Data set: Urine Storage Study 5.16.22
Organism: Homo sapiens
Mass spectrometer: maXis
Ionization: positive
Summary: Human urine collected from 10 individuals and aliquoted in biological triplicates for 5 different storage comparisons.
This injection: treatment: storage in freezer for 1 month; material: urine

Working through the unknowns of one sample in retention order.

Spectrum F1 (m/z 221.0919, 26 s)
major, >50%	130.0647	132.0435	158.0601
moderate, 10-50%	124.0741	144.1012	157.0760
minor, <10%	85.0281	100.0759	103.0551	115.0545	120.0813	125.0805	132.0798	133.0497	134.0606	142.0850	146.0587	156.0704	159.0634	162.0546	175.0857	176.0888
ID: C11H13N2O3+; most likely C11H12N2O3 as [M+H]+. No structure assigned. Likely class: Indoles and derivatives. This scan alone may not settle the call. Estimated probability 0.93.
Candidates for C11H12N2O3 [M+H]+, with the chance of each: 0.35 Oxindolylalanine, NC(CC1C(=O)Nc2ccccc21)C(=O)O; 0.05 2-amino-3-(3-hydroxyindol-3-yl)propanoic acid, NC(CC1(O)C=Nc2ccccc21)C(=O)O; 0.04 2-(3-amino-2-oxo-3,4-dihydro-1H-quinolin-4-yl)acetic acid, NC1C(=O)Nc2ccccc2C1CC(=O)O; 0.56 something else
Fragment ions: 175.0857: C10H11N2O+; 162.0546: C9H8NO2+; 158.0601: C10H8NO+; 157.0760: C10H9N2+; 134.0606: C8H8NO+; 132.0435: C8H6NO+; 130.0647: C9H8N+; 120.0813: C8H10N+; 115.0545: C9H7+; 103.0551: C8H7+; 100.0759: C5H10NO+; 85.0281: C4H5O2+

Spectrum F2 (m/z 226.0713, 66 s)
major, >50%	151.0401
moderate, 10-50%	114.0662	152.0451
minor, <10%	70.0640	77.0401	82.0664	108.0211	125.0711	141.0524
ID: Ion formula C10H12NO5+; adduct and structure open. This scan alone may not settle the call.

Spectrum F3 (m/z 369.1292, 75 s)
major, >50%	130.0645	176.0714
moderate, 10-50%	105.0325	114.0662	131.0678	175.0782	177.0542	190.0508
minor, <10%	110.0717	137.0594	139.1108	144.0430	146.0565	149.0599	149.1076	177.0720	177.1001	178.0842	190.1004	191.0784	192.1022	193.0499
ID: Fragments with one fitting formula: 149.1076 C9H13N2+, 114.0662 C4H8N3O+, 110.0717 C5H8N3+.

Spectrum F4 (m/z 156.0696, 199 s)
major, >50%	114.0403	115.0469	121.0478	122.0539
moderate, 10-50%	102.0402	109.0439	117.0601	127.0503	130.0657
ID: Not annotated.

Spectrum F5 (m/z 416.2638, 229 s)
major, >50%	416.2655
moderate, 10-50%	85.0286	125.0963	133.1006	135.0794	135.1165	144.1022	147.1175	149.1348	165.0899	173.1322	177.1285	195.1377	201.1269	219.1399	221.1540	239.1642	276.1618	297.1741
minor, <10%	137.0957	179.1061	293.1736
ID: Fragments with one fitting formula: 173.1322 C13H17+, 144.1022 C7H14NO2+, 137.0957 C9H13O+, 135.1165 C10H15+, 125.0963 C8H13O+, 85.0286 C4H5O2+.

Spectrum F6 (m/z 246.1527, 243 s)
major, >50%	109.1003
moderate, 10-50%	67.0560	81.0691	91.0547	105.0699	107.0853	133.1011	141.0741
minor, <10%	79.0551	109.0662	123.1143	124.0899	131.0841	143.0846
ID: Tentative composition C12H24NO2S+. The call may need more than this one scan. Estimated probability 0.67.
Fragment ions: 141.0741: C8H13S+; 133.1011: C10H13+; 109.1003: C8H13+; 107.0853: C8H11+; 105.0699: C8H9+; 91.0547: C7H7+; 81.0691: C6H9+; 79.0551: C6H7+

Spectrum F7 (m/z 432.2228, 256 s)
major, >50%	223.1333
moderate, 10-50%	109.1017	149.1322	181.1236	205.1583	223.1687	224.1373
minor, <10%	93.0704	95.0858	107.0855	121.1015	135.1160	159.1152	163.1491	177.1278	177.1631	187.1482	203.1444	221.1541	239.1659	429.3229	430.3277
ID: Tentative composition C20H34NO9+. Another ion of the same compound would help confirm this. Estimated probability 0.55.
Fragment ions: 223.1687: C14H23O2+; 223.1333: C13H19O3+; 221.1541: C14H21O2+; 205.1583: C14H21O+; 187.1482: C14H19+; 177.1631: C13H21+; 177.1278: C12H17O+; 163.1491: C12H19+; 149.1322: C11H17+; 135.1160: C10H15+; 121.1015: C9H13+; 109.1017: C8H13+; 107.0855: C8H11+; 95.0858: C7H11+; 93.0704: C7H9+

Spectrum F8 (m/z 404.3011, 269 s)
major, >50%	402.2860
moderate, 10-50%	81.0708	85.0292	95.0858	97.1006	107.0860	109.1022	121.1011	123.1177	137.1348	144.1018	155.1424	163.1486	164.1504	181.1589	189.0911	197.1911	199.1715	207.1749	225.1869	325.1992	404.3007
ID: Tentative composition C21H42NO6+. Estimated probability 0.55.
Fragment ions: 404.3007: C21H42NO6+ precursor; 207.1749: C14H23O+; 197.1911: C13H25O+; 189.0911: C12H13O2+; 181.1589: C12H21O+; 163.1486: C12H19+; 155.1424: C10H19O+; 144.1018: C7H14NO2+; 123.1177: C9H15+; 121.1011: C9H13+; 109.1022: C8H13+; 107.0860: C8H11+; 97.1006: C7H13+; 95.0858: C7H11+; 85.0292: C4H5O2+; 81.0708: C6H9+

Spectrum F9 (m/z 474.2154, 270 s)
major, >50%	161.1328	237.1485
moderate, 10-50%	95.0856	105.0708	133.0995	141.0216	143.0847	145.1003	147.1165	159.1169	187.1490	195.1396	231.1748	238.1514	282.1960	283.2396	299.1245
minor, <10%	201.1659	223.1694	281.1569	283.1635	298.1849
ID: Fragments with one fitting formula: 161.1328 C12H17+, 159.1169 C12H15+, 147.1165 C11H15+, 95.0856 C7H11+.

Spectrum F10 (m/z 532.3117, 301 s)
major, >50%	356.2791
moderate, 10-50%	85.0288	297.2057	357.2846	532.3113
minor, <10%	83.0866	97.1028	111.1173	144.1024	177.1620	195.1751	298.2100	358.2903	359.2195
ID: Tentative composition C26H46NO10+. Estimated probability 0.74.
Fragment ions: 532.3113: C26H46NO10+ precursor; 356.2791: C20H38NO4+; 297.2057: C17H29O4+; 85.0288: C4H5O2+

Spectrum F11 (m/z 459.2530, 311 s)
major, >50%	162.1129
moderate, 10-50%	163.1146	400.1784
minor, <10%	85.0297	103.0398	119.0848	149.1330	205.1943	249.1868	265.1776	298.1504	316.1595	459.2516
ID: Precursor loses C3H9N to 400.1784. Fragments with one fitting formula: 162.1129 C7H16NO3+.
